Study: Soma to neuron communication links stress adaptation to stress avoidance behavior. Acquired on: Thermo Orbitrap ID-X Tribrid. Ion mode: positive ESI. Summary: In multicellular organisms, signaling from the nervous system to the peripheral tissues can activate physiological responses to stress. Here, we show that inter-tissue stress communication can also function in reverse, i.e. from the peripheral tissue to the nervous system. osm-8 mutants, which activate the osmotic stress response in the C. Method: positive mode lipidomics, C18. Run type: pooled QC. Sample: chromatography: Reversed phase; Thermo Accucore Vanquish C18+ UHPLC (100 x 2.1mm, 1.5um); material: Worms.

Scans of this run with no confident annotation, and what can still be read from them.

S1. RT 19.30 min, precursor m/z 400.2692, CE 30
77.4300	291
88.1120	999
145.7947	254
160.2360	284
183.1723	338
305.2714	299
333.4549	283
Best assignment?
Best ion formula, uncertain: C21H38NO6+. A better scan would help confirm this. Much of the strong signal is not assigned to this ion. The spectrum may be mixed.

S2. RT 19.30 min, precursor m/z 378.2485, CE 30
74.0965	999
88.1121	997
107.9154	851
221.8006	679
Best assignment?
Best ion formula, uncertain: C18H36NO7+. A better scan would help confirm this. The spectrum may be mixed.
Fragment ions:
- 88.1121 C5H14N+
- 74.0965 C4H12N+

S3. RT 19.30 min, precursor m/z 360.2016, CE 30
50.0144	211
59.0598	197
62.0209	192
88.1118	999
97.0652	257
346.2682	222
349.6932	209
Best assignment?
Best ion formula, uncertain: C17H30NO7+. Another ion of the same compound would help confirm this. The spectrum may be mixed.
Fragment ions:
- 97.0652 C6H9O+
- 88.1118 C5H14N+
- 50.0144 C4H2+•

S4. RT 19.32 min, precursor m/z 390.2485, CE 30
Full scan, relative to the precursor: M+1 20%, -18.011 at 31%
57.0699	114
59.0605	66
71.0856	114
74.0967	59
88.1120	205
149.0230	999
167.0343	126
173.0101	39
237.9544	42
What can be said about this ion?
Fragments with one fitting formula: 88.1120 C5H14N+, 74.0967 C4H12N+, 71.0856 C5H11+, 59.0605 C2H7N2+, 57.0699 C4H9+. Formula: undetermined. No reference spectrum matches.

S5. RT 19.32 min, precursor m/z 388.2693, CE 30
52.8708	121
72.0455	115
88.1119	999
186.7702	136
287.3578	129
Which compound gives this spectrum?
Best ion formula, uncertain: C20H38NO6+. A better scan would help confirm this. The spectrum may be mixed.
Chance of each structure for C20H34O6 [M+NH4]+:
- TXB2, CCCCCC(O)C=CC1OC(O)CC(O)C1CC=CCCCC(=O)O (0.10)
- not listed (0.90)
Fragment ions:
- 88.1119 C5H14N+

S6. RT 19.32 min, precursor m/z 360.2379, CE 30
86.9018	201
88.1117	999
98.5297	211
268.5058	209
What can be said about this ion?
Best ion formula, uncertain: C18H34NO6+. Another ion of the same compound would help confirm this. The spectrum may be mixed.
Fragment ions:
- 88.1117 C5H14N+

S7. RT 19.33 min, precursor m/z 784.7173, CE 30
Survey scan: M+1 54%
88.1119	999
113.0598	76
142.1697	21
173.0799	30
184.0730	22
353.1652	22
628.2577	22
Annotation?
Best ion formula, uncertain: C51H94NO4+. A better scan would help confirm this.
Fragment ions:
- 113.0598 C6H9O2+

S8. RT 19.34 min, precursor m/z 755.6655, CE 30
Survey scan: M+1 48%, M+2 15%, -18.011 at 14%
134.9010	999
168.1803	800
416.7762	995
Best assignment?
Best ion formula, uncertain: C48H87N2O4+. Another ion of the same compound would help confirm this. Much of the strong signal is not assigned to this ion.

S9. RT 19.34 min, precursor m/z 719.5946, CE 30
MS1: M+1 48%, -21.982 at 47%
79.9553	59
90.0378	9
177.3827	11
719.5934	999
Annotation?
Best ion formula, uncertain: C46H80NaO4+. Another ion of the same compound would help confirm this.

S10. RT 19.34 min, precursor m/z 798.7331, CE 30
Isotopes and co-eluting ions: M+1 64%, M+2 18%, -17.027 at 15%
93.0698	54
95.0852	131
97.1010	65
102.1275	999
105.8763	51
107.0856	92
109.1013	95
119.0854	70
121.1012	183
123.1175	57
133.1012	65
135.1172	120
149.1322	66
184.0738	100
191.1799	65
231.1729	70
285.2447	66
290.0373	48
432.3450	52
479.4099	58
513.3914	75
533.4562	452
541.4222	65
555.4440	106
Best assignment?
Fragments with one fitting formula: 149.1322 C11H17+, 133.1012 C10H13+, 121.1012 C9H13+, 119.0854 C9H11+, 109.1013 C8H13+, 107.0856 C8H11+, 102.1275 C6H16N+, 97.1010 C7H13+, 95.0852 C7H11+, 93.0698 C7H9+. Formula: undetermined. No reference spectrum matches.

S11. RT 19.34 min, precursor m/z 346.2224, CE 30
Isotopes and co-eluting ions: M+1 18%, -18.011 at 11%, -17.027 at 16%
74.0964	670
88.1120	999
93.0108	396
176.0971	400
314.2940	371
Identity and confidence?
Best ion formula, uncertain: C17H32NO6+. A better scan would help confirm this.
Chance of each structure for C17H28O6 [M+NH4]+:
- CCCCCCCCCCC(C(=O)O)C1(C(=O)O)CCC(=O)O1 (0.21)
- not listed (0.79)
Fragment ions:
- 88.1120 C5H14N+
- 74.0964 C4H12N+

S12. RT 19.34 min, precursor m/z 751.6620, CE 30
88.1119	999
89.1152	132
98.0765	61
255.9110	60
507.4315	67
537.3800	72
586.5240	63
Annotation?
Best ion formula, uncertain: C46H88NO6+. The selected precursor is its M+1 isotope peak. The spectrum may be mixed.

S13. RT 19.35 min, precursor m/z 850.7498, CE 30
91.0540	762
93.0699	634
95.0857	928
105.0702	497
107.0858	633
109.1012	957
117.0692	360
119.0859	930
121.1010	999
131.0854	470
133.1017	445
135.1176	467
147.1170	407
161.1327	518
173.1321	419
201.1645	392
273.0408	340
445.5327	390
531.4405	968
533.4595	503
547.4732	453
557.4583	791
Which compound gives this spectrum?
Best ion formula, uncertain: C52H100NO7+. Another ion of the same compound would help confirm this. The spectrum may be mixed.
Fragment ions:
- 173.1321 C13H17+
- 161.1327 C12H17+
- 147.1170 C11H15+
- 133.1017 C10H13+
- 131.0854 C10H11+
- 121.1010 C9H13+
- 119.0859 C9H11+
- 117.0692 C9H9+
- 109.1012 C8H13+
- 107.0858 C8H11+
- 105.0702 C8H9+
- 95.0857 C7H11+
- 93.0699 C7H9+
- 91.0540 C7H7+

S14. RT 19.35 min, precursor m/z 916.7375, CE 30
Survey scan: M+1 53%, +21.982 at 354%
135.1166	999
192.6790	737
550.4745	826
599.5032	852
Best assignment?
Best ion formula, uncertain: C59H98NO6+.
Fragment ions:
- 599.5032 C39H67O4+
- 550.4745 C38H62O2+•
- 135.1166 C10H15+

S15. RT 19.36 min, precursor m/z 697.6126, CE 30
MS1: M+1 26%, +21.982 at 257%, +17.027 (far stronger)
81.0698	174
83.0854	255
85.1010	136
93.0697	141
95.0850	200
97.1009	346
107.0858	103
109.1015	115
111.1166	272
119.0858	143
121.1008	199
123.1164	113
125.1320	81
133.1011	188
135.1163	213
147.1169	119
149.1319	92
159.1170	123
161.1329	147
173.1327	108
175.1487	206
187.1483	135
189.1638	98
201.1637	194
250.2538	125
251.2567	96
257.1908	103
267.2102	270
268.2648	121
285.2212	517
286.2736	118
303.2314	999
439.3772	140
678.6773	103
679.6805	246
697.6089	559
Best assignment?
Best ion formula, uncertain: C46H81O4+. Another ion of the same compound would help confirm this.
Fragment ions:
- 697.6089 C46H81O4+ (precursor)
- 439.3772 C27H51O4+
- 303.2314 C20H31O2+
- 285.2212 C20H29O+
- 267.2102 C20H27+
- 201.1637 C15H21+
- 189.1638 C14H21+
- 187.1483 C14H19+
- 175.1487 C13H19+
- 173.1327 C13H17+
- 161.1329 C12H17+
- 159.1170 C12H15+
- 149.1319 C11H17+
- 147.1169 C11H15+
- 135.1163 C10H15+
- 133.1011 C10H13+
- 125.1320 C9H17+
- 123.1164 C9H15+
- 121.1008 C9H13+
- 119.0858 C9H11+
- 111.1166 C8H15+
- 109.1015 C8H13+
- 107.0858 C8H11+
- 97.1009 C7H13+
- 95.0850 C7H11+
- 93.0697 C7H9+
- 85.1010 C6H13+
- 83.0854 C6H11+
- 81.0698 C6H9+
